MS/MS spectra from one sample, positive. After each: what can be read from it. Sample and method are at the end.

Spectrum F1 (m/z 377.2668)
81.0700 = 12 <C6H9+>
93.0707 = 11
95.0851 = 19 <C7H11+>
105.0695 = 13 <C8H9+>
107.0849 = 23 <C8H11+>
109.1005 = 22 <C8H13+>
119.0850 = 21 <C9H11+>
121.1007 = 27 <C9H13+>
133.1006 = 28 <C10H13+>
135.1161 = 42 <C10H15+>
145.1004 = 14 <C11H13+>
147.1161 = 38 <C11H15+>
149.0960 = 8 <C10H13O+>
149.1318 = 28 <C11H17+>
159.1171 = 14 <C12H15+>
161.1322 = 39 <C12H17+>
163.1484 = 13 <C12H19+>
173.1331 = 9
175.1484 = 21 <C13H19+>
181.1214 = 8 <C11H17O2+>
187.1481 = 14 <C14H19+>
189.1632 = 15 <C14H21+>
195.1375 = 12 <C12H19O2+>
201.1637 = 15 <C15H21+>
215.1797 = 26 <C16H23+>
221.1528 = 8 <C14H21O2+>
229.1950 = 11 <C17H25+>
247.1699 = 16 <C16H23O2+>
261.1859 = 12
263.2010 = 9 <C17H27O2+>
275.2005 = 13 <C18H27O2+>
321.2590 = 11
339.2690 = 12
357.2791 = 71
358.2822 = 18
377.2670 = 100 <precursor>
Assignment: Best ion formula, uncertain: C23H37O4+. Confidence 0.79. Retention time: 5.1 min.

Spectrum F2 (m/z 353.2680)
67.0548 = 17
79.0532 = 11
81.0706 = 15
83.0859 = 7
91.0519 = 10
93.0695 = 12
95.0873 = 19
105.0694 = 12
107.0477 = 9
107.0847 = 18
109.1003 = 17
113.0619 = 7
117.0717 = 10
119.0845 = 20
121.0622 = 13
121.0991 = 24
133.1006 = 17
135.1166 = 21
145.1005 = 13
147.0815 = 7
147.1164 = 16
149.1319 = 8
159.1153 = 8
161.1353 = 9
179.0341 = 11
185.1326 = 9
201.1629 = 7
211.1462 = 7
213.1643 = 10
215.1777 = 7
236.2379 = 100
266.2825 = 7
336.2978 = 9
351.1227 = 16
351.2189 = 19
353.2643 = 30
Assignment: Ion formula C21H37O4+; adduct and structure open. Retention time: 4.7 min.

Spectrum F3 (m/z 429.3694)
67.0548 = 1
81.0697 = 2
83.0873 = 1
84.0806 = 100 <C5H10N+>
85.0837 = 5
93.0697 = 2
95.0840 = 2
97.1009 = 2
109.1010 = 3
112.0767 = 1
119.0861 = 2
121.1004 = 3
129.1019 = 9 <C6H13N2O+>
130.0857 = 72 <C6H12NO2+>
131.0892 = 5
133.1008 = 1
135.1147 = 1
145.0992 = 2
147.1127 = 43 <C6H15N2O2+>
148.1154 = 3
159.1176 = 2
161.1313 = 2
173.1313 = 2
211.1464 = 1
247.2460 = 2
253.1956 = 1
348.3267 = 26 <C23H42NO+>
349.3321 = 8
411.3585 = 70 <C24H47N2O3+>
412.3625 = 18
413.3083 = 3
413.3666 = 3
426.2993 = 2
427.2998 = 3
427.3530 = 1
429.3651 = 2 <precursor>
Assignment: [M+H]+ of C24H48N2O4; a weak lead is 6-amino-2-(12-hydroxyoctadecanoylamino)hexanoic acid, CCCCCCC(O)CCCCCCCCCCC(=O)NC(CCCCN)C(=O)O or something close to it. Likely class: Carboxylic acids and derivatives. Confidence 0.52. Retention time: 4.8 min.
Candidates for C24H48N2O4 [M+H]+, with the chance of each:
  0.26 6-amino-2-(12-hydroxyoctadecanoylamino)hexanoic acid, CCCCCCC(O)CCCCCCCCCCC(=O)NC(CCCCN)C(=O)O
  0.03 CCCCCCC(O)CCCCCCCCCCC(=O)NCCCCC(N)C(=O)O (in silico)
  0.71 other

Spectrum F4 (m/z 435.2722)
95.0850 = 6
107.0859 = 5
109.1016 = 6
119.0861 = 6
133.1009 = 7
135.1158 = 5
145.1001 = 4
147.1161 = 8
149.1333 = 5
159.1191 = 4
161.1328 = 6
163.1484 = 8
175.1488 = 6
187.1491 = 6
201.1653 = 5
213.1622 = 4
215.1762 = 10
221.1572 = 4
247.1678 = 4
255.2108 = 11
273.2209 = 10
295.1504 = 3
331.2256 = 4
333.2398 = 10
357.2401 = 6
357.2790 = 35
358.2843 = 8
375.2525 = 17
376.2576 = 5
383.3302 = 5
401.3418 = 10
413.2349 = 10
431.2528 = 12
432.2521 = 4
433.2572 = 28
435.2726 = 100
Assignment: Low-mass fragments fit 163.1484 C12H19+, 161.1328 C12H17+, 147.1161 C11H15+, 145.1001 C11H13+, 135.1158 C10H15+, 133.1009 C10H13+, 119.0861 C9H11+, 109.1016 C8H13+, 107.0859 C8H11+, 95.0850 C7H11+. Retention time: 5.1 min.

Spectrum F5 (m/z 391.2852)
95.0851 = 13 <C7H11+>
105.0694 = 17 <C8H9+>
107.0849 = 27 <C8H11+>
109.1005 = 16 <C8H13+>
119.0849 = 26 <C9H11+>
121.1006 = 25 <C9H13+>
133.1006 = 33 <C10H13+>
135.1162 = 24 <C10H15+>
145.1005 = 34 <C11H13+>
147.1162 = 62 <C11H15+>
149.1327 = 24 <C11H17+>
159.1168 = 35 <C12H15+>
161.1320 = 60 <C12H17+>
173.1324 = 16 <C13H17+>
175.1478 = 17 <C13H19+>
185.1316 = 15 <C14H17+>
187.1477 = 19 <C14H19+>
199.1480 = 33 <C15H19+>
201.1636 = 44 <C15H21+>
213.1632 = 28 <C16H21+>
215.1794 = 53 <C16H23+>
216.1833 = 13
227.1796 = 18 <C17H23+>
245.1538 = 14 <C16H21O2+>
247.1694 = 15 <C16H23O2+>
259.1703 = 13
309.2584 = 60 <C23H33+>
310.2618 = 17
319.2416 = 17 <C24H31+>
327.2695 = 78
328.2725 = 19
337.2534 = 50 <C24H33O+>
338.2574 = 13
355.2644 = 100
356.2669 = 28
373.2747 = 24 <C24H37O3+>
Assignment: Ion formula C24H39O4+; adduct and structure open. Likely class: Steroids and steroid derivatives. Confidence 1.00. Retention time: 4.7 min.

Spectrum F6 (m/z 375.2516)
81.0702 = 6 <C6H9+>
93.0694 = 7 <C7H9+>
95.0856 = 8 <C7H11+>
105.0698 = 8 <C8H9+>
107.0851 = 12 <C8H11+>
109.1006 = 9 <C8H13+>
119.0856 = 11 <C9H11+>
121.1005 = 11 <C9H13+>
133.1003 = 13 <C10H13+>
135.1167 = 21 <C10H15+>
145.1003 = 8 <C11H13+>
147.1168 = 18 <C11H15+>
149.1320 = 14 <C11H17+>
157.1012 = 5 <C12H13+>
159.1171 = 8 <C12H15+>
161.1328 = 15 <C12H17+>
163.1485 = 5 <C12H19+>
175.1484 = 10 <C13H19+>
187.1475 = 7 <C14H19+>
189.1632 = 6 <C14H21+>
195.1372 = 5 <C12H19O2+>
199.1492 = 5
201.1643 = 8 <C15H21+>
211.1501 = 5
215.1790 = 10 <C16H23+>
247.1697 = 8 <C16H23O2+>
261.1864 = 7
275.2008 = 5 <C18H27O2+>
315.2303 = 14 <C21H31O2+>
337.2531 = 6
339.2701 = 6
355.2645 = 10
357.2801 = 32
358.2814 = 8
373.2358 = 11
375.2523 = 100 <precursor>
Assignment: Best ion formula, uncertain: C23H35O4+. Confidence 0.78. Retention time: 5.2 min.

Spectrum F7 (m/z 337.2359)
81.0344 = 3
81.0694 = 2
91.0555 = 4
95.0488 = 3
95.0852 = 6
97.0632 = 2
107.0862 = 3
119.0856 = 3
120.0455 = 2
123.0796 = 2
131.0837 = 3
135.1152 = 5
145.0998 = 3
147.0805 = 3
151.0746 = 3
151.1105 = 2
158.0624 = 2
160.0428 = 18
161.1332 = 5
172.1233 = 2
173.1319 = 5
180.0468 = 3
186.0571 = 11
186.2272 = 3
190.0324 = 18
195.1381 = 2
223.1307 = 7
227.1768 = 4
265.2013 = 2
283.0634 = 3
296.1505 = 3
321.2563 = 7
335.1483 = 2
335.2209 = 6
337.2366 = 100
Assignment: Best ion formula, uncertain: C20H33O4+. A better scan would help confirm this. Retention time: 5.2 min.

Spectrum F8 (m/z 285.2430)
67.0539 = 14 <C5H7+>
69.0704 = 5 <C5H9+>
71.0488 = 3
79.0553 = 17
81.0705 = 49 <C6H9+>
86.0965 = 7
91.0537 = 19 <C7H7+>
93.0693 = 37 <C7H9+>
95.0854 = 64 <C7H11+>
96.0886 = 9
105.0435 = 4
105.0696 = 10 <C8H9+>
107.0861 = 19 <C8H11+>
109.0998 = 28 <C8H13+>
112.0757 = 6
115.0538 = 28
119.0833 = 8
121.0997 = 25 <C9H13+>
131.0487 = 12
133.0987 = 6
135.0433 = 32
135.1166 = 15 <C10H15+>
143.0481 = 27
144.0523 = 4
147.1139 = 9
149.1308 = 11
151.0993 = 3
157.0990 = 3
159.0434 = 11
161.0602 = 5
171.0442 = 23
172.0503 = 4
173.0610 = 7
174.0638 = 4
201.0541 = 100
202.0596 = 14
Assignment: Ion formula C17H33O3+; adduct and structure open. Confidence 0.92. Retention time: 5.0 min.

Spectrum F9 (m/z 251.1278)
117.0661 = 5
135.0433 = 40 <C8H7O2+>
139.0386 = 28 <C7H7O3+>
140.0420 = 6
153.0544 = 56 <C8H9O3+>
154.0592 = 5
209.1172 = 100 <C12H17O3+>
210.1200 = 11
Assignment: Ion C14H19O4+, likely [M+H]+ of C14H18O4; structure open. Confidence 0.79. Retention time: 4.7 min.

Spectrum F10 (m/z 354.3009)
79.0555 = 7
81.0705 = 13 <C6H9+>
84.0790 = 6
91.0546 = 6 <C7H7+>
93.0704 = 14 <C7H9+>
95.0849 = 13 <C7H11+>
105.0688 = 9 <C8H9+>
107.0854 = 11 <C8H11+>
109.1015 = 19 <C8H13+>
119.0855 = 10 <C9H11+>
121.1010 = 8 <C9H13+>
131.0900 = 7
133.1006 = 26 <C10H13+>
135.1176 = 17
137.1316 = 6 <C10H17+>
145.1011 = 12 <C11H13+>
147.1163 = 14 <C11H15+>
149.1326 = 8 <C11H17+>
157.1012 = 7 <C12H13+>
159.1125 = 10
161.1322 = 11 <C12H17+>
163.1474 = 6 <C12H19+>
171.1183 = 7
173.1328 = 7 <C13H17+>
179.0325 = 12
187.1465 = 7 <C14H19+>
193.0502 = 7
195.1391 = 8
211.0626 = 6
213.1627 = 10
215.1771 = 9
219.2131 = 6
236.2375 = 100 <C16H30N+>
237.2401 = 12
272.1680 = 6
309.2553 = 6
Assignment: Ion C21H40NO3+, likely [M+H]+ of C21H39NO3; structure open. Confidence 0.78. Retention time: 4.6 min.

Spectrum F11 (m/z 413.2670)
81.0697 = 3 <C6H9+>
95.0841 = 4
105.0694 = 5 <C8H9+>
107.0854 = 8 <C8H11+>
109.1008 = 6 <C8H13+>
119.0856 = 8 <C9H11+>
121.1043 = 4
123.1159 = 4 <C9H15+>
133.1001 = 6 <C10H13+>
135.1161 = 6 <C10H15+>
145.1009 = 11 <C11H13+>
147.1155 = 6 <C11H15+>
149.1317 = 4 <C11H17+>
159.1174 = 7
161.1324 = 6 <C12H17+>
173.1317 = 4 <C13H17+>
175.1472 = 3 <C13H19+>
185.1331 = 3
187.1482 = 3 <C14H19+>
199.1488 = 6 <C15H19+>
201.1625 = 4 <C15H21+>
213.1628 = 7 <C16H21+>
215.1803 = 6
216.1835 = 3
247.1692 = 5 <C16H23O2+>
254.2022 = 4 <C19H26+•>
255.2101 = 4 <C19H27+>
287.2024 = 3
289.2157 = 3 <C19H29O2+>
355.2628 = 3 <C24H35O2+>
357.2787 = 15
358.2847 = 7
397.3108 = 31
398.3139 = 7
411.2531 = 14
413.2662 = 100 <precursor>
Assignment: Best ion formula, uncertain: C24H38NaO4+. Likely class: Steroids and steroid derivatives. Confidence 0.66. Retention time: 5.2 min.
Candidates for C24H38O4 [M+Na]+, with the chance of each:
  0.46 Apocholic acid, CC(CCC(=O)O)C1CCC2=C3CCC4CC(O)CCC4(C)C3CC(O)C21C
  0.54 other

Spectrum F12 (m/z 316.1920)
79.0536 = 6 <C6H7+>
81.0335 = 13 <C5H5O+>
81.0702 = 9 <C6H9+>
83.0488 = 6 <C5H7O+>
86.0964 = 8 <C5H12N+>
91.0543 = 11 <C7H7+>
93.0704 = 9 <C7H9+>
95.0847 = 13 <C7H11+>
97.0641 = 5 <C6H9O+>
105.0694 = 9 <C8H9+>
107.0489 = 5 <C7H7O+>
107.0845 = 5 <C8H11+>
109.1013 = 13 <C8H13+>
112.0753 = 13 <C6H10NO+>
119.0856 = 8 <C9H11+>
121.1005 = 9 <C9H13+>
123.0802 = 4 <C8H11O+>
129.0699 = 4
131.0852 = 9 <C10H11+>
133.0998 = 11 <C10H13+>
135.0433 = 100 <C8H7O2+>
135.0808 = 4 <C9H11O+>
135.1164 = 5 <C10H15+>
136.0476 = 10
145.1007 = 5 <C11H13+>
147.1177 = 7
149.0592 = 6 <C9H9O2+>
151.1102 = 4
153.1279 = 5 <C10H17O+>
159.0800 = 6 <C11H11O+>
161.1309 = 4
168.1376 = 8 <C10H18NO+>
187.0754 = 4
194.1547 = 8
213.0897 = 5 <C14H13O2+>
316.1909 = 8 <precursor>
Assignment: [M+H]+ of C19H25NO3; best candidate, uncertain: piperettine, O=C(CCCCC=Cc1ccc2c(c1)OCO2)N1CCCCC1. Confidence 0.52. Retention time: 5.2 min.
Candidates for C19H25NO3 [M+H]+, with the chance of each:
  0.52 piperettine, O=C(CCCCC=Cc1ccc2c(c1)OCO2)N1CCCCC1
  0.03 CCC(C=CC(=O)N1CCCCC1)Cc1ccc2c(c1)OCO2
  0.45 other

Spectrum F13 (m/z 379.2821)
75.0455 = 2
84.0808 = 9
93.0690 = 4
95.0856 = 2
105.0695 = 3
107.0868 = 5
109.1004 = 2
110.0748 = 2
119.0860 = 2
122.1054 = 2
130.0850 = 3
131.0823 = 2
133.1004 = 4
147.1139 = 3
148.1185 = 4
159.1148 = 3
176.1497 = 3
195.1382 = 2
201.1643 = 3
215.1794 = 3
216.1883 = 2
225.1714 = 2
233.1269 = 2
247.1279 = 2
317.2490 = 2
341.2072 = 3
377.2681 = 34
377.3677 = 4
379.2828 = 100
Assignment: Low-mass fragments fit 133.1004 C10H13+, 119.0860 C9H11+, 109.1004 C8H13+, 105.0695 C8H9+, 95.0856 C7H11+, 93.0690 C7H9+, 84.0808 C5H10N+. Possible markers: 84.0808 (lysine or pipecolate immonium). Retention time: 5.0 min.

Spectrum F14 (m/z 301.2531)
67.0542 = 29 <C5H7+>
79.0536 = 24 <C6H7+>
81.0332 = 39 <C5H5O+>
81.0696 = 71 <C6H9+>
82.0725 = 9
83.0851 = 11 <C6H11+>
91.0548 = 18 <C7H7+>
93.0692 = 30 <C7H9+>
95.0846 = 80 <C7H11+>
97.0633 = 9
105.0702 = 22 <C8H9+>
107.0455 = 9
107.0851 = 26 <C8H11+>
109.1008 = 32 <C8H13+>
119.0849 = 22 <C9H11+>
121.0995 = 21
123.0790 = 11 <C8H11O+>
123.1179 = 16
131.0854 = 21 <C10H11+>
133.1011 = 16 <C10H13+>
135.1157 = 12 <C10H15+>
137.0970 = 11
143.0826 = 9
145.1004 = 19 <C11H13+>
147.1154 = 19 <C11H15+>
149.1325 = 13 <C11H17+>
159.1168 = 12 <C12H15+>
163.1486 = 9 <C12H19+>
175.1473 = 8 <C13H19+>
187.1477 = 9 <C14H19+>
252.2682 = 31
253.2728 = 18
264.2667 = 32
282.2795 = 100
283.2820 = 33
301.2530 = 20 <precursor>
Assignment: Best ion formula, uncertain: C21H33O+. Confidence 0.87. Retention time: 5.1 min.

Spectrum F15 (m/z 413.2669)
95.0852 = 4 <C7H11+>
97.0635 = 2 <C6H9O+>
107.0843 = 4 <C8H11+>
109.1012 = 4 <C8H13+>
117.0689 = 2 <C9H9+>
119.0837 = 4
121.0991 = 4
130.0661 = 3
133.1008 = 4 <C10H13+>
135.0796 = 2 <C9H11O+>
135.1158 = 3 <C10H15+>
145.1024 = 4
147.1158 = 3 <C11H15+>
149.1317 = 2 <C11H17+>
157.1010 = 2 <C12H13+>
159.1159 = 7 <C12H15+>
161.1310 = 3 <C12H17+>
163.1472 = 2 <C12H19+>
171.1148 = 1
180.1047 = 2
183.1158 = 2 <C14H15+>
199.1462 = 2
201.1633 = 2 <C15H21+>
213.1640 = 3 <C16H21+>
223.1478 = 2 <C17H19+>
248.2438 = 2
255.2137 = 2
271.2278 = 2
292.2624 = 1
294.2444 = 10
295.2448 = 3
352.2826 = 1
394.2065 = 3
397.3121 = 2
411.2694 = 10
413.2671 = 100 <precursor>
Assignment: Ion formula C24H38NaO4+; adduct and structure open. Likely class: Steroids and steroid derivatives. Another ion of the same compound would help confirm this. Confidence 0.98. Retention time: 4.7 min.

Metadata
Sample origin: Homo sapiens
Mass spectrometer: maXis
Sample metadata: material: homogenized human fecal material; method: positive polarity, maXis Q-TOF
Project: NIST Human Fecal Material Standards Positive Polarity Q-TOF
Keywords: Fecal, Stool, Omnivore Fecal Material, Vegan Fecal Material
